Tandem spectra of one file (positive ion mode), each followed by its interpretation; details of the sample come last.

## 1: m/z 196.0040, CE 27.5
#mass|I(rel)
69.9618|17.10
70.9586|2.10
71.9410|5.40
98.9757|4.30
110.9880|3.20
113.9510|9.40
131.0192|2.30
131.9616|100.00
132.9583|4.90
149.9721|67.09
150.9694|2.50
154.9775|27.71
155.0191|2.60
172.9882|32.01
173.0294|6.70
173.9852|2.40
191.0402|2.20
Reads as inorganic or metal-containing ion. Estimated probability 0.80.

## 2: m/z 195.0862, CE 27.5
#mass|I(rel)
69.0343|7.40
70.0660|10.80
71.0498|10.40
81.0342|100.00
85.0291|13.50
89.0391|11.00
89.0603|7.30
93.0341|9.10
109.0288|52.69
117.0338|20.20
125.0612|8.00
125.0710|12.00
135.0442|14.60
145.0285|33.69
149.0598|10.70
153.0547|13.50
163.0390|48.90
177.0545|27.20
Low-mass fragments fit 125.0710 C6H9N2O+, 89.0603 C4H9O2+, 89.0391 C7H5+.

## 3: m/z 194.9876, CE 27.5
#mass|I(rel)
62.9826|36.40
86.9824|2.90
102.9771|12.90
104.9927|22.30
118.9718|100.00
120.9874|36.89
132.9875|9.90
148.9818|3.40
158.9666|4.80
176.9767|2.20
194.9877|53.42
Reads as inorganic or metal-containing ion. Estimated probability 0.65.

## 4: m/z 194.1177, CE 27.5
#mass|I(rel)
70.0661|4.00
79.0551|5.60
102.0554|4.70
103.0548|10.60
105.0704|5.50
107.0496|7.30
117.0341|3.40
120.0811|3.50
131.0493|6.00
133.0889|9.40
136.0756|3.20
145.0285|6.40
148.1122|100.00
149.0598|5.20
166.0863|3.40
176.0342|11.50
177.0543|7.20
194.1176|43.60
Likely N,N-Dimethyl-phenylalanine, CN(C)C(Cc1ccccc1)C(=O)O (C11H15NO2, [M+H]+). Estimated probability 0.72.
Structure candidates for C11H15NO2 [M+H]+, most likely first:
- N,N-Dimethyl-phenylalanine, CN(C)C(Cc1ccccc1)C(=O)O, p=0.72
- other, p=0.28
Peak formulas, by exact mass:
- m/z 70.0661 C4H8N+
- m/z 79.0551 C6H7+ (*c1ccccc1)
- m/z 102.0554 C4H8NO2+ (*C(C(=O)O)N(C)C)
- m/z 103.0548 C8H7+ loss of C3H9NO2
- m/z 105.0704 C8H9+ loss of C3H7NO2
- m/z 107.0496 C7H7O+ loss of C4H9NO
- m/z 131.0493 C9H7O+ loss of C2H9NO
- m/z 148.1122 C10H14N+ loss of CH2O2
- m/z 149.0598 C9H9O2+ loss of C2H7N
- m/z 194.1176 C11H16NO2+ precursor

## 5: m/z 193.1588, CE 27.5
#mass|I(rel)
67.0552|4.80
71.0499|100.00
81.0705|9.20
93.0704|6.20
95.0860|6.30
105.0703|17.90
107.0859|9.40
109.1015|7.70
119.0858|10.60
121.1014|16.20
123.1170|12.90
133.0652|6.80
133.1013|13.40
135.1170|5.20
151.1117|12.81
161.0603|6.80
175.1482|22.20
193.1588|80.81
Ion formula probably C13H21O+. The call may need more than this one scan. Estimated probability 0.78.
Peak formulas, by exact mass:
- m/z 67.0552 C5H7+
- m/z 71.0499 C4H7O+
- m/z 81.0705 C6H9+
- m/z 93.0704 C7H9+
- m/z 95.0860 C7H11+ loss of C6H10O
- m/z 105.0703 C8H9+ loss of C5H12O
- m/z 107.0859 C8H11+ loss of C5H10O
- m/z 109.1015 C8H13+ loss of C5H8O
- m/z 119.0858 C9H11+ loss of C4H10O
- m/z 121.1014 C9H13+ loss of C4H8O
- m/z 123.1170 C9H15+ loss of C4H6O
- m/z 133.1013 C10H13+ loss of C3H8O
- m/z 135.1170 C10H15+ loss of C3H6O
- m/z 151.1117 C10H15O+ loss of C3H6
- m/z 175.1482 C13H19+ loss of H2O
- m/z 193.1588 C13H21O+ precursor

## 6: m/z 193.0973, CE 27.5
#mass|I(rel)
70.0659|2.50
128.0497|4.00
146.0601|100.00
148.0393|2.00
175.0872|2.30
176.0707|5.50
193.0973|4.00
[M+H]+ of C10H12N2O2; best candidate, uncertain: 3-[2-(hydroxyamino)ethyl]-1H-indol-5-ol, ONCCc1c[nH]c2ccc(O)cc12. Estimated probability 0.61.
Structure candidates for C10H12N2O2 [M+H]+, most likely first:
- 3-[2-(hydroxyamino)ethyl]-1H-indol-5-ol, ONCCc1c[nH]c2ccc(O)cc12, p=0.61
- O=c1cccc2n1CC1CC2CNO1 (in silico), p=0.03
- other, p=0.36
Peak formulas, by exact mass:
- m/z 128.0497 C9H6N+ loss of CH7NO2
- m/z 146.0601 C9H8NO+ loss of CH5NO
- m/z 176.0707 C10H10NO2+ loss of NH3
- m/z 193.0973 C10H13N2O2+ precursor

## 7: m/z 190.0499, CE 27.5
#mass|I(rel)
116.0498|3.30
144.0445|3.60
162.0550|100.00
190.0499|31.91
Likely Kynurenic acid, O=C(O)c1cc(=O)c2ccccc2[nH]1 (C10H7NO3, [M+H]+). Likely class: Quinolines and derivatives. Estimated probability 0.79.
Structure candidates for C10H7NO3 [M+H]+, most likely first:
- Kynurenic acid, O=C(O)c1cc(=O)c2ccccc2[nH]1, p=0.79
- 8-hydroxy-2-quinolinecarboxylic acid, O=C(O)c1ccc2cccc(O)c2n1, p=0.05
- other, p=0.16
Peak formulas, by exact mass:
- m/z 162.0550 C9H8NO2+ loss of CO
- m/z 190.0499 C10H8NO3+ precursor

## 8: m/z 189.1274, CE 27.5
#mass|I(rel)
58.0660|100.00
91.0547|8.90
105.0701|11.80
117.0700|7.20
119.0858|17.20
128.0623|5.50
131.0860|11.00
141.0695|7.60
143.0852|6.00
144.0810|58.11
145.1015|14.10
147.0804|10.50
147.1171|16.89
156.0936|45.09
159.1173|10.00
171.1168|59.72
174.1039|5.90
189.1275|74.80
Composition C13H17O+; not identified further. Estimated probability 1.00.
Peak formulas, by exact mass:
- m/z 91.0547 C7H7+ loss of C6H10O
- m/z 105.0701 C8H9+ loss of C5H8O
- m/z 117.0700 C9H9+ loss of C4H8O
- m/z 119.0858 C9H11+ loss of C4H6O
- m/z 131.0860 C10H11+ loss of C3H6O
- m/z 141.0695 C11H9+ loss of C2H8O
- m/z 143.0852 C11H11+ loss of C2H6O
- m/z 145.1015 C11H13+ loss of C2H4O
- m/z 147.0804 C10H11O+ loss of C3H6
- m/z 147.1171 C11H15+ loss of C2H2O
- m/z 156.0936 C12H12+•
- m/z 159.1173 C12H15+ loss of CH2O
- m/z 171.1168 C13H15+ loss of H2O
- m/z 189.1275 C13H17O+ precursor

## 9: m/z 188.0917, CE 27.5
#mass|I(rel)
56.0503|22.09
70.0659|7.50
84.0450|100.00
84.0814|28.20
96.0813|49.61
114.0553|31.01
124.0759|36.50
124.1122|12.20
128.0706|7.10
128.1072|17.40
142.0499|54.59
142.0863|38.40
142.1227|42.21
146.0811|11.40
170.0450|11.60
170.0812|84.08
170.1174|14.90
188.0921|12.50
Likely formula C8H13NO4 ([M+H]+, ion C8H14NO4+). Estimated probability 0.79.
Peak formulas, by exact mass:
- m/z 56.0503 C3H6N+
- m/z 70.0659 C4H8N+
- m/z 84.0450 C4H6NO+
- m/z 84.0814 C5H10N+
- m/z 96.0813 C6H10N+ loss of C2H4O4
- m/z 114.0553 C5H8NO2+ loss of C3H6O2
- m/z 124.0759 C7H10NO+ loss of CH2O2 + H2O
- m/z 128.0706 C6H10NO2+ loss of C2H4O2
- m/z 142.0499 C6H8NO3+ loss of C2H6O
- m/z 142.0863 C7H12NO2+ loss of CH2O2
- m/z 146.0811 C6H12NO3+ loss of C2H2O
- m/z 170.0812 C8H12NO3+ loss of H2O
- m/z 188.0921 C8H14NO4+ precursor

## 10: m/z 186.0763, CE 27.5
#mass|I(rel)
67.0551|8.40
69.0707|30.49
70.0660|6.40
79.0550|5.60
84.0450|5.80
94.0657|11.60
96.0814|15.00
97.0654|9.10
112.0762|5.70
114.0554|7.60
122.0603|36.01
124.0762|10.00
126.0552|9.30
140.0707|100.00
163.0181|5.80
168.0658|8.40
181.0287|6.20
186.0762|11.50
Ion formula probably C8H12NO4+. The call may need more than this one scan. Estimated probability 0.76.
Structure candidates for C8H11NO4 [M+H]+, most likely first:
- CC(=O)CN1C(=O)CCC1C(=O)O (in silico), p=0.06
- 1-(2-oxopropanoyl)pyrrolidine-2-carboxylic acid, CC(=O)C(=O)N1CCCC1C(=O)O, p=0.04
- other, p=0.90
Peak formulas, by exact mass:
- m/z 67.0551 C5H7+
- m/z 69.0707 C5H9+
- m/z 70.0660 C4H8N+
- m/z 79.0550 C6H7+
- m/z 84.0450 C4H6NO+
- m/z 94.0657 C6H8N+ loss of C2H4O4
- m/z 96.0814 C6H10N+ loss of C2H2O4
- m/z 97.0654 C6H9O+ loss of C2H3NO3
- m/z 112.0762 C6H10NO+ loss of C2H2O3
- m/z 114.0554 C5H8NO2+ loss of C3H4O2
- m/z 122.0603 C7H8NO+ loss of CH2O2 + H2O
- m/z 124.0762 C7H10NO+ loss of CH2O3
- m/z 126.0552 C6H8NO2+ loss of C2H4O2
- m/z 140.0707 C7H10NO2+ loss of CH2O2
- m/z 168.0658 C8H10NO3+ loss of H2O
- m/z 186.0762 C8H12NO4+ precursor

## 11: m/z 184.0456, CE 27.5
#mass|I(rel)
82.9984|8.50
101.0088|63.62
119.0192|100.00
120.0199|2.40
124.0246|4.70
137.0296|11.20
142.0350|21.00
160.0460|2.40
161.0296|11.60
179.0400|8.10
Probably not a sample metabolite as such: magnesium adduct ion, MgC6H10NO4+. Estimated probability 0.63.

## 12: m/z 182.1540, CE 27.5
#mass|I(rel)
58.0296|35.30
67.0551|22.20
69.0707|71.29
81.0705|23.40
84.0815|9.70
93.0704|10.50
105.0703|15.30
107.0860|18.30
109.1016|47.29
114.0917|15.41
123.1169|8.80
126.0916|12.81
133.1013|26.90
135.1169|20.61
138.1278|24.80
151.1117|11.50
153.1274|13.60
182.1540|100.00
Likely formula C11H19NO ([M+H]+, ion C11H20NO+). Estimated probability 0.84.
Peak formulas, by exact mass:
- m/z 58.0296 C2H4NO+
- m/z 67.0551 C5H7+
- m/z 69.0707 C5H9+
- m/z 81.0705 C6H9+
- m/z 84.0815 C5H10N+ loss of C6H10O
- m/z 93.0704 C7H9+ loss of C4H11NO
- m/z 105.0703 C8H9+ loss of C3H11NO
- m/z 107.0860 C8H11+ loss of C3H9NO
- m/z 109.1016 C8H13+ loss of C3H7NO
- m/z 114.0917 C6H12NO+ loss of C5H8
- m/z 123.1169 C9H15+ loss of C2H5NO
- m/z 126.0916 C7H12NO+ loss of C4H8
- m/z 133.1013 C10H13+ loss of CH7NO
- m/z 135.1169 C10H15+ loss of CH5NO
- m/z 138.1278 C9H16N+ loss of C2H4O
- m/z 151.1117 C10H15O+ loss of CH5N
- m/z 153.1274 C10H17O+ loss of CH3N
- m/z 182.1540 C11H20NO+ precursor

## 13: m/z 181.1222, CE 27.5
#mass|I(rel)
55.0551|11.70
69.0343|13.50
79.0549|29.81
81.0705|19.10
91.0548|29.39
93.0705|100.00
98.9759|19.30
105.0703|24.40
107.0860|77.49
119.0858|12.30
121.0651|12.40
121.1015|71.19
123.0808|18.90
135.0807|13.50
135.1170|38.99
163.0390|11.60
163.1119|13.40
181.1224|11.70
Likely formula C11H16O2 ([M+H]+, ion C11H17O2+). Estimated probability 0.87.
Peak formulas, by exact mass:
- m/z 55.0551 C4H7+
- m/z 69.0343 C4H5O+
- m/z 79.0549 C6H7+
- m/z 81.0705 C6H9+
- m/z 91.0548 C7H7+ loss of C4H10O2
- m/z 93.0705 C7H9+ loss of C4H8O2
- m/z 105.0703 C8H9+ loss of C3H8O2
- m/z 107.0860 C8H11+ loss of C3H6O2
- m/z 119.0858 C9H11+ loss of C2H6O2
- m/z 121.0651 C8H9O+ loss of C3H8O
- m/z 121.1015 C9H13+ loss of C2H4O2
- m/z 123.0808 C8H11O+ loss of C3H6O
- m/z 135.0807 C9H11O+ loss of C2H6O
- m/z 135.1170 C10H15+ loss of CH2O2
- m/z 163.1119 C11H15O+ loss of H2O
- m/z 181.1224 C11H17O2+ precursor

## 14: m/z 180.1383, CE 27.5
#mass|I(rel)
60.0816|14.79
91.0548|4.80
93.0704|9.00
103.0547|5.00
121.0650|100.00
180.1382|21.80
Likely Candicine, C[N+](C)(C)CCc1ccc(O)cc1 (C11H18NO, [M]+). Estimated probability 0.87.
Structure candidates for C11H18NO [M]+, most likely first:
- Candicine, C[N+](C)(C)CCc1ccc(O)cc1, p=0.87
- other, p=0.13
Peak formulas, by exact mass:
- m/z 60.0816 C3H10N+ protonated trimethylamine
- m/z 91.0548 C7H7+ benzyl/tropylium
- m/z 93.0704 C7H9+ loss of C4H9NO
- m/z 103.0547 C8H7+ loss of C3H11NO
- m/z 121.0650 C8H9O+ (*CCc1ccc(O)cc1)
- m/z 180.1382 C11H18NO+ precursor

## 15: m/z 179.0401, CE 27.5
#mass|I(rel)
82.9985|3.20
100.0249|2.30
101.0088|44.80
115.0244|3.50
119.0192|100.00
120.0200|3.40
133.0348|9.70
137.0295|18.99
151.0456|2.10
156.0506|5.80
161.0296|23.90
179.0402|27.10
Precursor loses H2O to 161.0296, C2H2O to 137.0295, C2H4O2 to 119.0192.

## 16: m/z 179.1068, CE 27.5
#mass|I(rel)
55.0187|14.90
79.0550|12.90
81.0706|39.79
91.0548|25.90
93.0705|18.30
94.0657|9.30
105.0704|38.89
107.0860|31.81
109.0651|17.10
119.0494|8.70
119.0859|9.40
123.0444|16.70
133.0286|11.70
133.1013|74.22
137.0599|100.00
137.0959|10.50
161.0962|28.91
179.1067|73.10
Likely formula C11H14O2 ([M+H]+, ion C11H15O2+). Estimated probability 0.74.
Structure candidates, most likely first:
- Loliolide, CC1(C)CC(O)CC2(C)OC(=O)C=C12 as [M+H-H2O]+, p=0.19
- 4a,7-dimethyl-6,8a-dihydro-5H-chromen-2-one, CC1=CC2OC(=O)C=CC2(C)CC1 as [M+H]+, p=0.04
- other, p=0.77
Peak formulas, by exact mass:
- m/z 55.0187 C3H3O+
- m/z 79.0550 C6H7+
- m/z 81.0706 C6H9+ loss of C5H6O2
- m/z 91.0548 C7H7+ loss of C4H8O2
- m/z 93.0705 C7H9+ loss of C4H6O2
- m/z 105.0704 C8H9+ loss of C3H6O2
- m/z 107.0860 C8H11+ loss of C3H4O2
- m/z 109.0651 C7H9O+ loss of C4H6O
- m/z 119.0494 C8H7O+ loss of C3H8O
- m/z 119.0859 C9H11+ loss of C2H4O2
- m/z 123.0444 C7H7O2+ loss of C4H8
- m/z 133.1013 C10H13+ loss of CH2O2
- m/z 137.0599 C8H9O2+ loss of C3H6
- m/z 137.0959 C9H13O+ loss of C2H2O
- m/z 161.0962 C11H13O+ loss of H2O
- m/z 179.1067 C11H15O2+ precursor

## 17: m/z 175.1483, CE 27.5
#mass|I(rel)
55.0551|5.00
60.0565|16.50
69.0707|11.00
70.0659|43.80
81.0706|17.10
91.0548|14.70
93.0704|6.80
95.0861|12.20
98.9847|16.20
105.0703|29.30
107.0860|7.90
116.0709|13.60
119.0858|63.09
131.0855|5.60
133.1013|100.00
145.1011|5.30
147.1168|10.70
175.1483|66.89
Precursor loses C2H4 to 147.1168, C3H6 to 133.1013, C4H8 to 119.0858. Low-mass fragments fit 147.1168 C11H15+, 145.1011 C11H13+, 133.1013 C10H13+, 131.0855 C10H11+, 119.0858 C9H11+, 107.0860 C8H11+, 105.0703 C8H9+, 95.0861 C7H11+, 93.0704 C7H9+, 91.0548 C7H7+.

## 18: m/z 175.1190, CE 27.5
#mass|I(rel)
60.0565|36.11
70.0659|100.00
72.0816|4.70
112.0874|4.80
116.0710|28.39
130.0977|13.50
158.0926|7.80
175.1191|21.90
[M+H]+ of C6H14N4O2; best candidate, uncertain: Arginine, NC(N)=NCCCC(N)C(=O)O. Likely class: Carboxylic acids and derivatives. Estimated probability 0.70.
Structure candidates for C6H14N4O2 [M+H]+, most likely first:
- Arginine, NC(N)=NCCCC(N)C(=O)O, p=0.70
- other, p=0.30
Peak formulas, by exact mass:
- m/z 70.0659 C4H8N+
- m/z 72.0816 C4H10N+
- m/z 112.0874 C5H10N3+ loss of CH5NO2
- m/z 116.0710 C5H10NO2+ loss of CH5N3
- m/z 130.0977 C5H12N3O+ loss of CH3NO
- m/z 158.0926 C6H12N3O2+ loss of NH3
- m/z 175.1191 C6H15N4O2+ precursor

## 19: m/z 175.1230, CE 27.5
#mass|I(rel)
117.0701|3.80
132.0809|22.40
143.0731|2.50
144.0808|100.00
Likely N-Methyltryptamine, CNCCc1c[nH]c2ccccc12 (C11H14N2, [M+H]+). Likely class: Indoles and derivatives. Estimated probability 0.82.
Structure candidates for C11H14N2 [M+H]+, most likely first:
- N-Methyltryptamine, CNCCc1c[nH]c2ccccc12, p=0.82
- other, p=0.18
Peak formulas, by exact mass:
- m/z 132.0809 C9H10N+ loss of C2H5N
- m/z 144.0808 C10H10N+ loss of CH5N

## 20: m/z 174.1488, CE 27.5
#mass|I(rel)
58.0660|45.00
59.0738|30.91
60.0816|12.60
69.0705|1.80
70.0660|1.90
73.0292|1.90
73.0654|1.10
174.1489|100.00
Likely formula C9H19NO2 ([M+H]+, ion C9H20NO2+). Likely class: Carboxylic acids and derivatives. Estimated probability 0.75.
Structure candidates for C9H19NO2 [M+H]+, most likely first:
- [(1S)-1-carboxy-3-methylbutyl]-trimethylazanium, CC(C)CC(C(=O)[O-])[N+](C)(C)C, p=0.25
- 1-carboxypentyl(trimethyl)azanium, CCCCC(C(=O)[O-])[N+](C)(C)C (in silico), p=0.03
- other, p=0.72
Peak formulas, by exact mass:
- m/z 58.0660 C3H8N+
- m/z 60.0816 C3H10N+
- m/z 69.0705 C5H9+
- m/z 70.0660 C4H8N+
- m/z 73.0292 C3H5O2+
- m/z 174.1489 C9H20NO2+ precursor

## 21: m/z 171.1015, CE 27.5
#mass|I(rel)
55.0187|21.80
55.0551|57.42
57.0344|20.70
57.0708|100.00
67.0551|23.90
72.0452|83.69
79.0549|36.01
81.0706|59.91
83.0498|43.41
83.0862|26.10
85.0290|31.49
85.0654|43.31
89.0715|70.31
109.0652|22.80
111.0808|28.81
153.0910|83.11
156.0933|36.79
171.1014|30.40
Ion formula probably C9H15O3+. Estimated probability 0.81.
Peak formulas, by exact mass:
- m/z 55.0187 C3H3O+
- m/z 55.0551 C4H7+
- m/z 57.0344 C3H5O+
- m/z 57.0708 C4H9+
- m/z 67.0551 C5H7+
- m/z 79.0549 C6H7+ loss of C3H8O3
- m/z 81.0706 C6H9+ loss of C3H6O3
- m/z 83.0498 C5H7O+ loss of C4H8O2
- m/z 83.0862 C6H11+ loss of C3H4O3
- m/z 85.0290 C4H5O2+ loss of C5H10O
- m/z 85.0654 C5H9O+ loss of C4H6O2
- m/z 109.0652 C7H9O+ loss of C2H6O2
- m/z 111.0808 C7H11O+ loss of C2H4O2
- m/z 153.0910 C9H13O2+ loss of H2O
- m/z 171.1014 C9H15O3+ precursor

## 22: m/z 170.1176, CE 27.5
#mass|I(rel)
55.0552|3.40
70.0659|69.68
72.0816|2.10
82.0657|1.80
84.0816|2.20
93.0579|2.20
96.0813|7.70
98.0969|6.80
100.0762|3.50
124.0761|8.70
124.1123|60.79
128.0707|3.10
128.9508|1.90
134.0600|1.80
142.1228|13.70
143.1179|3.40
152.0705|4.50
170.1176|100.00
Likely formula C9H15NO2 ([M+H]+, ion C9H16NO2+). Estimated probability 0.84.
Peak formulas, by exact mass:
- m/z 55.0552 C4H7+
- m/z 70.0659 C4H8N+
- m/z 96.0813 C6H10N+ loss of C3H6O2
- m/z 98.0969 C6H12N+ loss of C3H4O2
- m/z 100.0762 C5H10NO+ loss of C4H6O
- m/z 124.0761 C7H10NO+ loss of C2H6O
- m/z 124.1123 C8H14N+ loss of CH2O2
- m/z 128.0707 C6H10NO2+ loss of C3H6
- m/z 142.1228 C8H16NO+ loss of CO
- m/z 170.1176 C9H16NO2+ precursor

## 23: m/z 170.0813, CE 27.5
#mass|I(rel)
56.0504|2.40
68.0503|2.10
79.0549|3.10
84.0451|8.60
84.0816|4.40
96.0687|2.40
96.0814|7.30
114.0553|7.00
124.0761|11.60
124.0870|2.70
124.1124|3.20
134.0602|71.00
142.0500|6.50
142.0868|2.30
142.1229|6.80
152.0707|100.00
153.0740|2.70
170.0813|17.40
Ion formula probably C8H12NO3+. The call may need more than this one scan. Estimated probability 0.65.
Structure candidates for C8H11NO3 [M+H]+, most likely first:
- pyridoxine, Cc1ncc(CO)c(CO)c1O, p=0.44
- 5,6-bis(hydroxymethyl)-2-methylpyridin-3-ol, Cc1nc(CO)c(CO)cc1O, p=0.04
- 3,5-bis(hydroxymethyl)-6-methyl-1H-pyridin-2-one, Cc1[nH]c(=O)c(CO)cc1CO, p=0.03
- other, p=0.49
Peak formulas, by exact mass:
- m/z 84.0451 C4H6NO+ loss of C4H6O2
- m/z 84.0816 C5H10N+ loss of C3H2O3
- m/z 96.0814 C6H10N+ loss of C2H2O3
- m/z 114.0553 C5H8NO2+ loss of C3H4O
- m/z 124.0761 C7H10NO+ loss of CH2O2
- m/z 134.0602 C8H8NO+ loss of 2 H2O
- m/z 142.0500 C6H8NO3+ loss of C2H4
- m/z 152.0707 C8H10NO2+ loss of H2O
- m/z 170.0813 C8H12NO3+ precursor

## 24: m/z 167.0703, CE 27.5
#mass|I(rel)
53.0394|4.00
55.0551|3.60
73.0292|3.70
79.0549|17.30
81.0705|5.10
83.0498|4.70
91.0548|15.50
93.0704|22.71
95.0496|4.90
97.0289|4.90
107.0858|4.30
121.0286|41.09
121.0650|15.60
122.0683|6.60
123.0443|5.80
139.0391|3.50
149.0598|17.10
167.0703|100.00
Likely formula C9H10O3 ([M+H]+, ion C9H11O3+). Estimated probability 0.78.
Peak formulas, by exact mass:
- m/z 53.0394 C4H5+
- m/z 55.0551 C4H7+
- m/z 73.0292 C3H5O2+ loss of C6H6O
- m/z 79.0549 C6H7+ loss of C3H4O3
- m/z 81.0705 C6H9+ loss of C3H2O3
- m/z 83.0498 C5H7O+ loss of C4H4O2
- m/z 91.0548 C7H7+ loss of C2H4O3
- m/z 93.0704 C7H9+ loss of C2H2O3
- m/z 95.0496 C6H7O+ loss of C3H4O2
- m/z 97.0289 C5H5O2+ loss of C4H6O
- m/z 121.0286 C7H5O2+ loss of C2H6O
- m/z 121.0650 C8H9O+ loss of CH2O2
- m/z 123.0443 C7H7O2+ loss of C2H4O
- m/z 139.0391 C7H7O3+ loss of C2H4
- m/z 149.0598 C9H9O2+ loss of H2O
- m/z 167.0703 C9H11O3+ precursor

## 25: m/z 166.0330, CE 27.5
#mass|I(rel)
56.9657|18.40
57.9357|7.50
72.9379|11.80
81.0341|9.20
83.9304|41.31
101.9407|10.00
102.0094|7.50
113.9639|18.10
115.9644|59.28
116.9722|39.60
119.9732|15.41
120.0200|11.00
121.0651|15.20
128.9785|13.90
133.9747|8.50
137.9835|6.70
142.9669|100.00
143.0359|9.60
Reads as inorganic or metal-containing ion. Estimated probability 0.80.

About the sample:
Source given for the study: Tamarindus indica
Mass spectrometer: Q Exactive
Data set: Reference metabolome of Tamarindus indica, several tissues, redundant spectra removed
